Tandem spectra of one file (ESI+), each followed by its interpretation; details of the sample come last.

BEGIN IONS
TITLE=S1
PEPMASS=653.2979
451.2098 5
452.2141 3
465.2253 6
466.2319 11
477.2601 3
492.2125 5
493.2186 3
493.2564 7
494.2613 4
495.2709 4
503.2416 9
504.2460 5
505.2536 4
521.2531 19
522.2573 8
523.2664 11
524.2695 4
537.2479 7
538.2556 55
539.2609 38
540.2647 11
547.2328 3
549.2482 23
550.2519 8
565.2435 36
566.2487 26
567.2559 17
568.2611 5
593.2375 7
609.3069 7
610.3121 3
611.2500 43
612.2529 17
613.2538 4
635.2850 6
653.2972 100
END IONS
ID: C37H41N4O7+; most likely C37H40N4O7 as [M+H]+. No structure assigned. It comes off at 5.0 min.
Peak formulas, by exact mass: 653.2972 = C37H41N4O7+ precursor | 635.2850 = C37H39N4O6+ (loss of H2O) | 611.2500 = C34H35N4O7+ (loss of C3H6) | 609.3069 = C36H41N4O5+ (loss of CO2) | 593.2375 = C34H33N4O6+ (loss of C3H8O) | 565.2435 = C33H33N4O5+ (loss of C4H8O2) | 549.2482 = C33H33N4O4+ | 547.2328 = C33H31N4O4+ | 539.2609 = C29H37N3O7+• | 538.2556 = C29H36N3O7+ | 537.2479 = C32H33N4O4+ | 523.2664 = C29H37N3O6+• | 493.2564 = C28H35N3O5+• | 492.2125 = C27H30N3O6+ | 466.2319 = C26H32N3O5+

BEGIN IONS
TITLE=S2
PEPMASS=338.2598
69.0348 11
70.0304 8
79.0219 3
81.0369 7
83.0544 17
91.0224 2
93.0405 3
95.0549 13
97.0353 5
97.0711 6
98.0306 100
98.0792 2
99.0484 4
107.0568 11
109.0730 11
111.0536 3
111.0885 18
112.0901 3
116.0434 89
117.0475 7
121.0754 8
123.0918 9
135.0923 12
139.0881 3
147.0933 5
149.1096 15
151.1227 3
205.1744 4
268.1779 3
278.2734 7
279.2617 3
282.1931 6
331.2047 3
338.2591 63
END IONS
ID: By mass alone: 135.0923 C8H11N2+, 123.0918 C7H11N2+, 121.0754 C7H9N2+. No confident formula. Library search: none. It comes off at 3.3 min.

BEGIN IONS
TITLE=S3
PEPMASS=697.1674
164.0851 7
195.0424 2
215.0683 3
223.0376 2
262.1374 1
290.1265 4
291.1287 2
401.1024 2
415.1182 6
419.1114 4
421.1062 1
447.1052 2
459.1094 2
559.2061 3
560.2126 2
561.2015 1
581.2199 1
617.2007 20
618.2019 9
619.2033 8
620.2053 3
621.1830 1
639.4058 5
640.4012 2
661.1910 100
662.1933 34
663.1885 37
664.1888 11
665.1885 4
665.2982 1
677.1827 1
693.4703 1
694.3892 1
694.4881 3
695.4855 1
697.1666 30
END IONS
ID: Neutral losses: HCl to 661.1910, HPO3 to 617.2007. No confident formula. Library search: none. It comes off at 3.5 min.

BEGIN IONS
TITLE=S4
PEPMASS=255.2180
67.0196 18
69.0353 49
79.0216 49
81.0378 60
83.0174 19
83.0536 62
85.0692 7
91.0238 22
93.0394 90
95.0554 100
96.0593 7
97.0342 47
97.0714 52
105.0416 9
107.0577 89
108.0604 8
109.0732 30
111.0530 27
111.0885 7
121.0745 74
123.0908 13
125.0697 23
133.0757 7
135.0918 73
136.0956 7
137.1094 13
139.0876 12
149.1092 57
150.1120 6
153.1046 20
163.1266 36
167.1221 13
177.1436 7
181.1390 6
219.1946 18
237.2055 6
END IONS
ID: No confident formula. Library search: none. It comes off at 4.3 min.

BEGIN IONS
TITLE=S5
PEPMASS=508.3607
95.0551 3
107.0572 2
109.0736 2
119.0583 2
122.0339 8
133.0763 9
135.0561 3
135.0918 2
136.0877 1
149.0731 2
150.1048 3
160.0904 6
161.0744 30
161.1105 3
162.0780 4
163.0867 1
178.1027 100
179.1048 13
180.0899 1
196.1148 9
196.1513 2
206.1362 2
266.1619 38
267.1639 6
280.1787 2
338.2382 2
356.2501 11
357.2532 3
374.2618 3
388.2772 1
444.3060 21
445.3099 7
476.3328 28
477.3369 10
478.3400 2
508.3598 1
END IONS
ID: Neutral losses: CH4O to 476.3328. By mass alone: 133.0763 C8H9N2+. No confident formula. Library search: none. It comes off at 3.5 min.

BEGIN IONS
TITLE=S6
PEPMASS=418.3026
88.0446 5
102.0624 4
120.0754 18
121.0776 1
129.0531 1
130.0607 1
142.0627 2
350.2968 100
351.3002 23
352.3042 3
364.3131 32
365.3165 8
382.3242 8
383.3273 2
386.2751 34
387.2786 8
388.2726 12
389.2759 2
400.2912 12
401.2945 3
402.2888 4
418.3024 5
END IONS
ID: Neutral losses: H2O to 400.2912, CH4O to 386.2751. No confident formula. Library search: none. It comes off at 4.5 min.

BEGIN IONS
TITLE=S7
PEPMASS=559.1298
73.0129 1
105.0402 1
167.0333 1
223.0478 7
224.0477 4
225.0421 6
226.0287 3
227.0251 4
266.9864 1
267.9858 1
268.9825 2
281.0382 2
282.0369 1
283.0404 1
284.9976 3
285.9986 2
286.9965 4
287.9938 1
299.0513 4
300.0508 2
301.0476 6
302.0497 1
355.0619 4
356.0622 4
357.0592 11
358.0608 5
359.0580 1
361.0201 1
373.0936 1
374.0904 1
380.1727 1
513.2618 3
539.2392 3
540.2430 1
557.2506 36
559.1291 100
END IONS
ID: Best ion formula, uncertain: C26H25ClN6NaO3S+. A better scan would help confirm this. It comes off at 5.1 min.
Peak formulas, by exact mass: 559.1291 = C26H25ClN6NaO3S+ precursor | 357.0592 = C22H13O3S+ | 356.0622 = C18H15ClN3OS+ | 285.9986 = C11H6ClN3NaO3+
Candidates for C26H25ClN6O3S [M+Na]+, with the chance of each: N#CCCN(C1CCCC1)S(=O)(=O)c1ccc(Nc2ncc3c(n2)-c2ccc(Cl)cc2NC(=O)C3)cc1, p=0.08 | [C-]#[N+]CCN(C1CCCC1)S(=O)(=O)c1ccc(Nc2ncc3c(n2)-c2ccc(Cl)cc2NC(=O)C3)cc1, p=0.03 | not listed, p=0.89

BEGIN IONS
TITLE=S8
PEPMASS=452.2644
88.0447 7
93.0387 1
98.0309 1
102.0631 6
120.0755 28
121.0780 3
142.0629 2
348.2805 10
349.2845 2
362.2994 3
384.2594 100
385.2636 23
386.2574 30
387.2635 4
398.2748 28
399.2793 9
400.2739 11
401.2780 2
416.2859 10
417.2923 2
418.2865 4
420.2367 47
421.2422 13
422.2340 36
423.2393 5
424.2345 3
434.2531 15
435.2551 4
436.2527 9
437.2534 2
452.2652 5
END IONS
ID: Neutral losses: H2O to 434.2531, CH4O to 420.2367. No confident formula. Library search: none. It comes off at 4.7 min.

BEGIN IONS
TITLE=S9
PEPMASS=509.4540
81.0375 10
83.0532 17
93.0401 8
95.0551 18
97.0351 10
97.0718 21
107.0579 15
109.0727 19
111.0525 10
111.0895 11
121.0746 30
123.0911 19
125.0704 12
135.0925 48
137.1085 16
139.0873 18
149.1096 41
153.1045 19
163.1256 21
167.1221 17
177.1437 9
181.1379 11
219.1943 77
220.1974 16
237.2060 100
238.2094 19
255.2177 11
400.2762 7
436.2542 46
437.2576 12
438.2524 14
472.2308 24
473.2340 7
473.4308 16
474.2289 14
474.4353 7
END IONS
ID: Neutral losses: 2 H2O to 473.4308. By mass alone: 123.0911 C7H11N2+. No confident formula. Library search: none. It comes off at 4.3 min.

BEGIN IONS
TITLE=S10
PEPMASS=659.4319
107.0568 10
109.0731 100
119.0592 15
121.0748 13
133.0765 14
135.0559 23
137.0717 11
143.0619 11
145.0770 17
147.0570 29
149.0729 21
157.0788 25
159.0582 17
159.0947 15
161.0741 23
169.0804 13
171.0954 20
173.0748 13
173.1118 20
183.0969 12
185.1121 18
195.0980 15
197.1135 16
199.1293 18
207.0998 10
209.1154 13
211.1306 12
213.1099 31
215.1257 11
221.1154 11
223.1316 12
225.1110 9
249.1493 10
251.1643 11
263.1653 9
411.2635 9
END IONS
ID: Best ion formula, uncertain: C42H59O6+. Another ion of the same compound would help confirm this. Some main peaks are unassigned, so the spectrum may be mixed. It comes off at 4.7 min.

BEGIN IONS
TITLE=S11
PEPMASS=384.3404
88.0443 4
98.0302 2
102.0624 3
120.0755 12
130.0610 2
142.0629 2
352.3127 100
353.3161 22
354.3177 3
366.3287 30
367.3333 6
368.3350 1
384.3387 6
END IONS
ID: Neutral losses: H2O to 366.3287, CH4O to 352.3127. No confident formula. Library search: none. It comes off at 5.0 min.

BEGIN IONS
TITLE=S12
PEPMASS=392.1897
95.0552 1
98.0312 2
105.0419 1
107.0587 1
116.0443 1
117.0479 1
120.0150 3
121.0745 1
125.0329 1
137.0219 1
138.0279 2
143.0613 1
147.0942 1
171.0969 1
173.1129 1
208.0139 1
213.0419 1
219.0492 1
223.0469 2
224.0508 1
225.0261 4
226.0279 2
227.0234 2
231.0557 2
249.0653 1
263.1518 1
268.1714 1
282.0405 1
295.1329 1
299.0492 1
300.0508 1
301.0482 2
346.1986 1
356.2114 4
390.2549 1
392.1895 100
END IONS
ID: Neutral losses: HCl to 356.2114. No confident formula. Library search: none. It comes off at 3.2 min.

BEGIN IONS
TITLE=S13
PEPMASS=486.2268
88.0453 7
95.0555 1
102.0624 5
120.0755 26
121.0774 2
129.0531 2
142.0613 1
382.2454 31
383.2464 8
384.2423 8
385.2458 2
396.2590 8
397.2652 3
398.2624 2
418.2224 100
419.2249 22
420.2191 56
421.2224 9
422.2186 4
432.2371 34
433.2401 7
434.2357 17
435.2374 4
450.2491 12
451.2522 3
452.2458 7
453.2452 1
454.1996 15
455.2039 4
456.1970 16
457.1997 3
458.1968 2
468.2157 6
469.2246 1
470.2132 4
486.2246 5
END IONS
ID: Neutral losses: CH4O to 454.1996, HCl to 450.2491. No confident formula. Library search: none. It comes off at 4.3 min.

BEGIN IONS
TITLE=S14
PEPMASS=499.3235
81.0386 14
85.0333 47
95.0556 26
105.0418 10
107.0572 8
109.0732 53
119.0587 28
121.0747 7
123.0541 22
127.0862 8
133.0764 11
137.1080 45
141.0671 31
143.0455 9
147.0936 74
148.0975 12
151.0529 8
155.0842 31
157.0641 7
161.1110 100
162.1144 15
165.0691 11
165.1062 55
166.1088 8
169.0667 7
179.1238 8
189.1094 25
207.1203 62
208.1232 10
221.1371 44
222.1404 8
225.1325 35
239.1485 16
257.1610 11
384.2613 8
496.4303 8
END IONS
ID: By mass alone: 143.0455 C5H7N2O3+, 133.0764 C8H9N2+. No confident formula. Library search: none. It comes off at 4.2 min.

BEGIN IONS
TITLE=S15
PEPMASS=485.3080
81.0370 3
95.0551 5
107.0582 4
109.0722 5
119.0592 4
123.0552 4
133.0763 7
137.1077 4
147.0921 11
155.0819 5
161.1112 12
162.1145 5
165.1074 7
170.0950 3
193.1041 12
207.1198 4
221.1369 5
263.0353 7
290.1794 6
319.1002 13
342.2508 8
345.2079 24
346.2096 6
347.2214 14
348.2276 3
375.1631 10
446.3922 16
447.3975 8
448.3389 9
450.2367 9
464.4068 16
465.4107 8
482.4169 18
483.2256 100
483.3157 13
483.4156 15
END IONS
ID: By mass alone: 147.0921 C9H11N2+, 133.0763 C8H9N2+. No confident formula. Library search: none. It comes off at 3.8 min.

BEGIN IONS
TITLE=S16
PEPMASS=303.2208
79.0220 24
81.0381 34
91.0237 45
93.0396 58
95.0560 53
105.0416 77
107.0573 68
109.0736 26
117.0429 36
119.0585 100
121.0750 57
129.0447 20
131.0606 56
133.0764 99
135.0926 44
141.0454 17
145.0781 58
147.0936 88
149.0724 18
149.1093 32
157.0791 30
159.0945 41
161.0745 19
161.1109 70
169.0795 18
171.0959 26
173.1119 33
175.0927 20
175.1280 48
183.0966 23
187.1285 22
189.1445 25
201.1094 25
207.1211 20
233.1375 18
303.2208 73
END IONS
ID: No confident formula. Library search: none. It comes off at 4.0 min.

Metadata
Sample origin: Moorena bouillonii
Mass spectrometer: impact HD
Study design: Crude extracts of field-collected -cultured Moorena bouillonii and related Lyngbya cyanobacteria from many tropical sites were profiled by LC-MS/MS for molecular networking. Samples include QC and analysis blanks; sites include shrimp-associated and non-associated collections.
Sample: material: cyanobacterial biomass; setting: Saipan; latitude and longitude as deposited: 15.16 N, 145.76 E; extract: dichloromethane-methanol (2:1); shrimp association: shrimp
Study: Moorena bouillonii extracts
Keywords: Cyanobacterium, Moorena bouillonii
Accession: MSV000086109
